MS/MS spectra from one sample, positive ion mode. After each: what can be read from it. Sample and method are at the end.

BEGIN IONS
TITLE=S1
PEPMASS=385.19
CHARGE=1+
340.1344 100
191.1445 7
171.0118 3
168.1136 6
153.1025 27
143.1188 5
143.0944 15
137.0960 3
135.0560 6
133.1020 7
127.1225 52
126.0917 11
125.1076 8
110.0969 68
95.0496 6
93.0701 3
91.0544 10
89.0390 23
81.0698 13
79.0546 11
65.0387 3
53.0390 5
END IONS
By mass alone: 168.1136 C8H14N3O+, 153.1025 C8H13N2O+, 127.1225 C7H15N2+, 126.0917 C7H12NO+, 125.1076 C7H13N2+, 110.0969 C7H12N+, 95.0496 C6H7O+, 91.0544 C7H7+, 89.0390 C7H5+, 81.0698 C6H9+, 79.0546 C6H7+. It comes off at 263 s.

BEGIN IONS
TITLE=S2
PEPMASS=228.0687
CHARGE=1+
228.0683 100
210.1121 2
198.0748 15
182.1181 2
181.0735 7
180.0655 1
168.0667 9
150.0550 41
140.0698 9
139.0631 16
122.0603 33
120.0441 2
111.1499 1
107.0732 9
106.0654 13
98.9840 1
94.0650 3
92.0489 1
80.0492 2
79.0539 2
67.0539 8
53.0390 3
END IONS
By mass alone: 122.0603 C7H8NO+, 106.0654 C7H8N+, 94.0650 C6H8N+, 80.0492 C5H6N+, 67.0539 C5H7+, 53.0390 C4H5+. It comes off at 263 s.

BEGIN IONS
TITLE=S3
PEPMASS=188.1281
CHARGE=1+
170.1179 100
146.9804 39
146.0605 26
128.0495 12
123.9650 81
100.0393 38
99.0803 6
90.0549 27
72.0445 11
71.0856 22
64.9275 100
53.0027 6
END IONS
By mass alone: 170.1179 C9H16NO2+, 100.0393 C4H6NO2+, 99.0803 C6H11O+, 90.0549 C3H8NO2+, 72.0445 C3H6NO+, 71.0856 C5H11+. It comes off at 263 s.

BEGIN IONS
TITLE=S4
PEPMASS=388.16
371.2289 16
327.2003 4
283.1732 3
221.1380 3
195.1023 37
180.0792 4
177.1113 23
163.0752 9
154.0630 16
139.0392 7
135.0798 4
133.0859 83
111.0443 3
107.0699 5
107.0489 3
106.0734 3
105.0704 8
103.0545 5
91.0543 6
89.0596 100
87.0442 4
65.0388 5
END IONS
By mass alone: 139.0392 C7H7O3+, 133.0859 C6H13O3+, 105.0704 C8H9+, 91.0543 C7H7+, 89.0596 C4H9O2+, 65.0388 C5H5+. Often a marker: 133.0859 (polyethylene glycol unit), 89.0596 (polyethylene glycol unit); isomers are possible. It comes off at 265 s.

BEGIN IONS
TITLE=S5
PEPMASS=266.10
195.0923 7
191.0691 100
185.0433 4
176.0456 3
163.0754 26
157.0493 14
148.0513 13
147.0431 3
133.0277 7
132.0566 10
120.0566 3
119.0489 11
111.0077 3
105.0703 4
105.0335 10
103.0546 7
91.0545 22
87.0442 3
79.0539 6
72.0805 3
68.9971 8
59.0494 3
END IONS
By mass alone: 157.0493 C7H9O4+, 103.0546 C8H7+, 91.0545 C7H7+, 79.0539 C6H7+. Often a marker: 91.0545 (benzyl or tropylium); isomers are possible. It comes off at 265 s.

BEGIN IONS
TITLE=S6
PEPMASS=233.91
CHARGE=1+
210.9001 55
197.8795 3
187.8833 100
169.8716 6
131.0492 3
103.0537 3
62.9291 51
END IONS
Likely inorganic or metal-containing ion. Confidence 0.80. It comes off at 265 s.

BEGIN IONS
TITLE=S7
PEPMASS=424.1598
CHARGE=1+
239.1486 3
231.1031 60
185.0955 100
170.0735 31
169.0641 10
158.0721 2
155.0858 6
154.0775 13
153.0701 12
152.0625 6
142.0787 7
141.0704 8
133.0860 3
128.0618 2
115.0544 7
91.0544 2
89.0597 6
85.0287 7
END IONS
By mass alone: 155.0858 C12H11+, 141.0704 C11H9+, 115.0544 C9H7+, 89.0597 C4H9O2+, 85.0287 C4H5O2+. It comes off at 266 s.

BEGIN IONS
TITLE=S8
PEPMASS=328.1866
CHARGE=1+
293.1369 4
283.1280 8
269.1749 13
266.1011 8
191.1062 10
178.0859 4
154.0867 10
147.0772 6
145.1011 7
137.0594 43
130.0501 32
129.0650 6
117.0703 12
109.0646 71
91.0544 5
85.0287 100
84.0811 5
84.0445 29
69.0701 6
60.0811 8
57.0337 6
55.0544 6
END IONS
By mass alone: 154.0867 C8H12NO2+, 145.1011 C11H13+, 130.0501 C5H8NO3+, 117.0703 C9H9+, 109.0646 C7H9O+, 85.0287 C4H5O2+, 84.0811 C5H10N+, 84.0445 C4H6NO+, 69.0701 C5H9+, 60.0811 C3H10N+, 57.0337 C3H5O+, 55.0544 C4H7+. Often a marker: 85.0287 (the acylcarnitine marker), 84.0445 (glutamate or glutamine fragment); isomers are possible. It comes off at 266 s.

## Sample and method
MS platform: Q Exactive
Run type: pooled QC
Method: pHILIC, Q Exactive, positive mode MS/MS
Dataset: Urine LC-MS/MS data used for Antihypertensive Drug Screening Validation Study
